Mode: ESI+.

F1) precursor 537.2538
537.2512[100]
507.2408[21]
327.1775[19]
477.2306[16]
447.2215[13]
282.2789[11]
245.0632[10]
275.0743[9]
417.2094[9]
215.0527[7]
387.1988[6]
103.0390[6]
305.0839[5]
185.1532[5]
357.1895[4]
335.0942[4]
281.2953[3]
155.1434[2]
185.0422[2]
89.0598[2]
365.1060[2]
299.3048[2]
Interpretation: Ion formula probably C22H42NaO13+. Elutes at 369 s.
Fragment ions: 89.0598 C4H9O2+ | 103.0390 C4H7O3+ | 155.1434 C10H19O+ | 185.0422 C6H10NaO5+ | 185.1532 C11H21O2+ | 215.0527 C7H12NaO6+ | 245.0632 C8H14NaO7+ | 275.0743 C9H16NaO8+ | 305.0839 C10H18NaO9+ | 327.1775 C15H28NaO6+ | 335.0942 C11H20NaO10+ | 357.1895 C16H30NaO7+ loss of C6H12O6 | 365.1060 C12H22NaO11+ loss of C10H20O2 | 387.1988 C17H32NaO8+ loss of C5H10O5 | 417.2094 C18H34NaO9+ loss of C4H8O4 | 477.2306 C20H38NaO11+ loss of C2H4O2 | 507.2408 C21H40NaO12+ loss of CH2O | 537.2512 precursor

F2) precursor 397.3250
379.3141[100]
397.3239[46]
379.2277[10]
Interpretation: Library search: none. Candidate ion formulas, none certain: C23H45N2OS+ (score 0.45, explains 77%). Neutral losses: H2O to 379.3141. Elutes at 341 s.

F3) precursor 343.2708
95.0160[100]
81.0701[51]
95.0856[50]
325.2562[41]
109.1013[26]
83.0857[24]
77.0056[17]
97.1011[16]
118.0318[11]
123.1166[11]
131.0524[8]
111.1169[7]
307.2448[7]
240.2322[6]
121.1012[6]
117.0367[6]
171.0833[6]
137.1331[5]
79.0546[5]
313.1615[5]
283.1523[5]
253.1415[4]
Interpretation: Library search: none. No formula scored well. Elutes at 350 s.

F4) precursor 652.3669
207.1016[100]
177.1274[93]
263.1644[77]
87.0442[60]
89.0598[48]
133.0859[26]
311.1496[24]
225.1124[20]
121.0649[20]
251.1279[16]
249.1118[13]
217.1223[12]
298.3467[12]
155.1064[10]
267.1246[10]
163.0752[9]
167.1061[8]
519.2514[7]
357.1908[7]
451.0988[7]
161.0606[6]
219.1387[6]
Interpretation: Ion C34H54NO11+, likely [M+NH4]+ of C34H50O11; structure open. Elutes at 350 s.
Fragment ions: 87.0442 C4H7O2+ | 89.0598 C4H9O2+ | 121.0649 C8H9O+ | 133.0859 C6H13O3+ | 155.1064 C9H15O2+ | 161.0606 C10H9O2+ | 163.0752 C10H11O2+ | 167.1061 C10H15O2+ | 177.1274 C12H17O+ | 207.1016 C12H15O3+ | 217.1223 C14H17O2+ | 219.1387 C14H19O2+ | 225.1124 C12H17O4+ | 249.1118 C14H17O4+ | 251.1279 C14H19O4+ | 263.1644 C16H23O3+ | 267.1246 C17H17NO2+• | 298.3467 C20H44N+ | 311.1496 C16H23O6+ | 357.1908 C18H29O7+

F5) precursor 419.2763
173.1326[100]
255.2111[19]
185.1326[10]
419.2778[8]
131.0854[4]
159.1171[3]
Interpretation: Tentatively CC(C)c1ccc2c(c1)CCC1C(C)(C(=O)OCC(CO)(CO)CO)CCCC21C (C25H38O5, [M+H]+). Elutes at 356 s.
Fragment ions: 131.0854 C10H11+ | 173.1326 C13H17+ | 185.1326 C14H17+ | 255.2111 C19H27+ loss of C6H12O5 | 419.2778 precursor
Possible structures for C25H38O5 [M+H]+ (probability): CC(C)c1ccc2c(c1)CCC1C(C)(C(=O)OCC(CO)(CO)CO)CCCC21C 53% | something else 47%

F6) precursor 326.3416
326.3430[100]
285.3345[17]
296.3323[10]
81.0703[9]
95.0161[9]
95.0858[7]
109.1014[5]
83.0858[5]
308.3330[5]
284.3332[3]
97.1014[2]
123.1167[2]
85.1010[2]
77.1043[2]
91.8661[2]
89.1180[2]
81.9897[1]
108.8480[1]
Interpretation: Ion formula probably C21H44NO+. Elutes at 338 s.
Fragment ions: 81.0703 C6H9+ | 83.0858 C6H11+ | 85.1010 C6H13+ | 95.0858 C7H11+ | 97.1014 C7H13+ | 109.1014 C8H13+ | 123.1167 C9H15+ | 296.3323 C20H42N+ loss of CH2O | 326.3430 precursor

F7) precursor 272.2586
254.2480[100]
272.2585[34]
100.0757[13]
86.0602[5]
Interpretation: Ion C16H34NO2+, likely [M+H]+ of C16H33NO2; structure open. Elutes at 335 s.
Fragment ions: 86.0602 C4H8NO+ loss of C12H26O | 100.0757 C5H10NO+ loss of C11H24O | 254.2480 C16H32NO+ loss of H2O | 272.2585 precursor
Possible structures for C16H33NO2 [M+H]+ (probability): CCCCCCCCCCCCN1CCOC(O)C1 (in silico) 11% | something else 89%

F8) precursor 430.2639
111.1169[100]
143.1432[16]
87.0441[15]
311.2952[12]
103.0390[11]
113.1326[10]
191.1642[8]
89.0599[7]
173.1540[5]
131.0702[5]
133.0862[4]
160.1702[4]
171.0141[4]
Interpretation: Ion formula probably C18H40NO10+. Another ion of the same compound would help confirm this. Elutes at 362 s.
Fragment ions: 87.0441 C4H7O2+ | 89.0599 C4H9O2+ | 103.0390 C4H7O3+ | 111.1169 C8H15+ | 113.1326 C8H17+ | 131.0702 C6H11O3+ | 133.0862 C6H13O3+ | 143.1432 C9H19O+ | 173.1540 C10H21O2+ | 191.1642 C10H23O3+

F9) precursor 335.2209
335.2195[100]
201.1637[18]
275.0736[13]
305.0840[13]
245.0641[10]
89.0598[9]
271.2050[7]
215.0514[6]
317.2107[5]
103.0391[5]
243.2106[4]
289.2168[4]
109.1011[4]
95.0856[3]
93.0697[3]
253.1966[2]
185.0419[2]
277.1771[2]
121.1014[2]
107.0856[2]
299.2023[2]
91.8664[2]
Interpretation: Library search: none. No formula scored well. Neutral losses: H2O to 317.2107, CH2O2 + H2O to 271.2050. Elutes at 335 s.

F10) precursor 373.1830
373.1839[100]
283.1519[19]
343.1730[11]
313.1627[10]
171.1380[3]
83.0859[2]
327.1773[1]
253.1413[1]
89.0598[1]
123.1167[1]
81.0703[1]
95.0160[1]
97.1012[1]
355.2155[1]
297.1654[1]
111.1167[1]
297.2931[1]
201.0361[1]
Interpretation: Ion C16H30NaO8+, likely [M+Na]+ of C16H30O8; structure open. Elutes at 352 s.
Fragment ions: 81.0703 C6H9+ | 83.0859 C6H11+ | 89.0598 C4H9O2+ | 97.1012 C7H13+ | 123.1167 C9H15+ | 171.1380 C10H19O2+ | 253.1413 C12H22NaO4+ loss of C4H8O4 | 283.1519 C13H24NaO5+ loss of C3H6O3 | 313.1627 C14H26NaO6+ loss of C2H4O2 | 327.1773 C15H28NaO6+ loss of CH2O2 | 343.1730 C15H28NaO7+ loss of CH2O | 373.1839 precursor

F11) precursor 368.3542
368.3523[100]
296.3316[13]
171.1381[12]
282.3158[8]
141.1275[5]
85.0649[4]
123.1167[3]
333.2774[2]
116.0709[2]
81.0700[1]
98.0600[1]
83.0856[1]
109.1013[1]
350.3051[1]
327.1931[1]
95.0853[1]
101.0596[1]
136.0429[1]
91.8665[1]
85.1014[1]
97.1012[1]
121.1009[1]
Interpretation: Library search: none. No formula scored well. Elutes at 350 s.

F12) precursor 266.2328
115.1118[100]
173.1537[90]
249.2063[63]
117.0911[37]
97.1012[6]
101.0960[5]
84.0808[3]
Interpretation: Likely Tri(propylene glycol) butyl ether, CCCCOCC(C)OCC(C)OCC(C)O (C13H28O4, [M+NH4]+). Class: Organooxygen compounds. Elutes at 315 s.
Fragment ions: 97.1012 C7H13+ loss of C6H19NO4 | 101.0960 C6H13O+ loss of C7H19NO3 | 115.1118 C7H15O+ loss of C6H17NO3 | 117.0911 C6H13O2+ loss of C7H19NO2 | 173.1537 C10H21O2+ loss of C3H11NO2 | 249.2063 C13H29O4+ loss of NH3
Possible structures for C13H28O4 [M+NH4]+ (probability): Tri(propylene glycol) butyl ether, CCCCOCC(C)OCC(C)OCC(C)O 71% | 3-[3-(3-butoxypropoxy)propoxy]propan-1-ol, CCCCOCCCOCCCOCCCO 8% | something else 21%

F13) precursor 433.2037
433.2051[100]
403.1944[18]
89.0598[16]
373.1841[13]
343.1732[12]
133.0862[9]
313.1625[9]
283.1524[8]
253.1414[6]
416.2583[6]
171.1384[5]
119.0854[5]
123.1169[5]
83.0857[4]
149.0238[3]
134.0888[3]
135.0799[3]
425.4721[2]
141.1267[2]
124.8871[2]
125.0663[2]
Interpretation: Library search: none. Candidate ion formulas, none certain: C18H34NaO10+ (score 0.09, explains 80%). Neutral losses: CH2O to 403.1944, C2H4O2 to 373.1841, C6H12O6 to 253.1414. Elutes at 369 s.

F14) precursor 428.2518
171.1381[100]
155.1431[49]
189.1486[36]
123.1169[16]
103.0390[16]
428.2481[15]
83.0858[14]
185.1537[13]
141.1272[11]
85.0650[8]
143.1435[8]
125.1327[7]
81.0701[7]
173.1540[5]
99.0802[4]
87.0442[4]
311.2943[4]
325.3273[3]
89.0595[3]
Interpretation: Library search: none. No formula scored well. Elutes at 354 s.

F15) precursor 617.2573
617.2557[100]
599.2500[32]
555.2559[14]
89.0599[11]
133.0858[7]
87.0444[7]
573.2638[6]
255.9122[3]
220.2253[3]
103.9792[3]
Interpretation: Ion formula probably C30H42NaO12+. Elutes at 332 s.
Fragment ions: 87.0444 C4H7O2+ | 89.0599 C4H9O2+ | 133.0858 C6H13O3+ | 555.2559 C29H40NaO9+ loss of CH2O3 | 617.2557 precursor

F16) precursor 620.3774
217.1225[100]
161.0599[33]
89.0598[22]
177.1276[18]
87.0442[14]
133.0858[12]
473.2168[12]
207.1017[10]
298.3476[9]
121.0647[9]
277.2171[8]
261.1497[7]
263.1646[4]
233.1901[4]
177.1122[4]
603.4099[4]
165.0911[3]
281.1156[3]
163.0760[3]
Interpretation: Ion C34H54NO9+, likely [M+NH4]+ of C34H50O9; structure open. Elutes at 356 s.
Fragment ions: 87.0442 C4H7O2+ | 121.0647 C8H9O+ | 161.0599 C10H9O2+ | 177.1276 C12H17O+ | 207.1017 C12H15O3+ | 217.1225 C14H17O2+ | 233.1901 C16H25O+ | 261.1497 C16H21O3+ | 263.1646 C16H23O3+ | 277.2171 C18H29O2+ | 298.3476 C20H44N+

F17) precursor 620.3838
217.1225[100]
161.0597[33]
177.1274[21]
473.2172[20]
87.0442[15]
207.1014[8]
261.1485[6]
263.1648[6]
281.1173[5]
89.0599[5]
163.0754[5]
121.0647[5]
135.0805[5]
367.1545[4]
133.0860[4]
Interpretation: Ion C34H54NO9+, likely [M+NH4]+ of C34H50O9; structure open. Elutes at 363 s.
Fragment ions: 87.0442 C4H7O2+ | 121.0647 C8H9O+ | 135.0805 C9H11O+ | 161.0597 C10H9O2+ | 163.0754 C10H11O2+ | 177.1274 C12H17O+ | 207.1014 C12H15O3+ | 217.1225 C14H17O2+ | 261.1485 C16H21O3+ | 263.1648 C16H23O3+ | 281.1173 C18H17O3+

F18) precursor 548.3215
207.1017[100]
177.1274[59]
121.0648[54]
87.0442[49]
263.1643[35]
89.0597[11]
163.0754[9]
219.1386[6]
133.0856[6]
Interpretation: Likely Cc1cc(CCC(=O)OCCOCCOCCOC(=O)CCc2cc(C)c(O)c(C(C)(C)C)c2)ccc1O (C30H42O8, [M+NH4]+). Class: Benzene and substituted derivatives. Elutes at 348 s.
Fragment ions: 87.0442 C4H7O2+ | 121.0648 C8H9O+ | 163.0754 C10H11O2+ | 177.1274 C12H17O+ | 207.1017 C12H15O3+ | 219.1386 C14H19O2+ | 263.1643 C16H23O3+
Possible structures for C30H42O8 [M+NH4]+ (probability): Cc1cc(CCC(=O)OCCOCCOCCOC(=O)CCc2cc(C)c(O)c(C(C)(C)C)c2)ccc1O 72% | something else 28%

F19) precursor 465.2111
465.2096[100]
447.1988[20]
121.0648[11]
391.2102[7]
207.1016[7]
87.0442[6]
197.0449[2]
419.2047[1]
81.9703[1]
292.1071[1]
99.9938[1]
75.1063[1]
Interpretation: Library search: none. Candidate ion formulas, none certain: C22H34NaO9+ (score 0.40, explains 84%); C23H28F3N4O3+ (score 0.16, explains 88%); C23H30N4NaO5+ (score 0.10, explains 88%). Neutral losses: C2H2O3 to 391.2102. Elutes at 319 s.

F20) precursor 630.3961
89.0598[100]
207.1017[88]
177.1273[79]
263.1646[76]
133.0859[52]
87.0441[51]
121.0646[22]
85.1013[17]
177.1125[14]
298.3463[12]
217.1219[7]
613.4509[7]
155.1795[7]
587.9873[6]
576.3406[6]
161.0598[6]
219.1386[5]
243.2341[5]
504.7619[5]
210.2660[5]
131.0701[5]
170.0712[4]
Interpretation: Ion formula probably C36H56NO8+. Elutes at 366 s.
Fragment ions: 85.1013 C6H13+ | 87.0441 C4H7O2+ | 121.0646 C8H9O+ | 131.0701 C6H11O3+ | 155.1795 C11H23+ | 161.0598 C10H9O2+ | 177.1273 C12H17O+ | 207.1017 C12H15O3+ | 217.1219 C14H17O2+ | 219.1386 C14H19O2+ | 263.1646 C16H23O3+ | 298.3463 C20H44N+

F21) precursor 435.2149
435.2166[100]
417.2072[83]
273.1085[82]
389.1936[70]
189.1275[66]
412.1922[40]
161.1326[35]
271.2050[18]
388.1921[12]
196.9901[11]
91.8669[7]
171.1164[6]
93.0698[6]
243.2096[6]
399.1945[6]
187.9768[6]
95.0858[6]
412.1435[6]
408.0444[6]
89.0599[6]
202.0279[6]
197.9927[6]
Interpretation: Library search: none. No formula scored well. Elutes at 330 s.

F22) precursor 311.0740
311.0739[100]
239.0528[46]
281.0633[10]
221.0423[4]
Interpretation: Ion C12H16NaO8+, likely [M+Na]+ of C12H16O8; structure open. Elutes at 295 s.
Fragment ions: 221.0423 C9H10NaO5+ loss of C3H6O3 | 239.0528 C9H12NaO6+ loss of C3H4O2 | 281.0633 C11H14NaO7+ loss of CH2O | 311.0739 precursor

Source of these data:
MS platform: Q Exactive
Study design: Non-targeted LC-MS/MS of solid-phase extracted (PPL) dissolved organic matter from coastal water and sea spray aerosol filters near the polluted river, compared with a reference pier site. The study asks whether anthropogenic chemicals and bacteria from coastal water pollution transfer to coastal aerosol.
This injection: run type: blank
Project: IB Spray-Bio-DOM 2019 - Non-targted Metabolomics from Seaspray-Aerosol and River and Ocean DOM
